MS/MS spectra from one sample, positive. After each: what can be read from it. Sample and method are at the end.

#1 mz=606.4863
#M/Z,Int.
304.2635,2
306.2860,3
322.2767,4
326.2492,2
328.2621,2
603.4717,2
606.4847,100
Best ion formula, uncertain: C38H65NNaO3+. This ion alone may not settle the call. Observed at 11.0 min.

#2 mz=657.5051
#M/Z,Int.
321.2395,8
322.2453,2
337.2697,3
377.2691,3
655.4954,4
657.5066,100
C39H70NaO6+; most likely C39H70O6 as [M+Na]+. No structure assigned. This scan alone may not settle the call. (p = 0.70). Observed at 11.1 min.
Peak formulas, by exact mass: m/z 321.2395 C18H34NaO3+; m/z 377.2691 C23H37O4+; m/z 657.5066 precursor

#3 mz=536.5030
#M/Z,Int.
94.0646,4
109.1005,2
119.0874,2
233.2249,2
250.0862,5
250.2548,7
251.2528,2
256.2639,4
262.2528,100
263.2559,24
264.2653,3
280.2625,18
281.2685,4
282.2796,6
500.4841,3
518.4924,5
A weak lead: Cer 34:2;O2, C34H65NO3, [M+H]+. (p = 0.54). Observed at 11.0 min.
Peak formulas, by exact mass: m/z 262.2528 C18H32N+; m/z 280.2625 C18H34NO+; m/z 282.2796 C18H36NO+; m/z 518.4924 C34H64NO2+

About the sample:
Source given for the study: food metagenome
Mass spectrometer: maXis
Preparation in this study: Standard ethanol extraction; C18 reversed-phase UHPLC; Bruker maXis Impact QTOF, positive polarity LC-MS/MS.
Sample: method: C18 RP-UHPLC, positive mode, maXis Impact; extract: ethanol
Data set: GFOP - Food - Plate20 fruit/veg
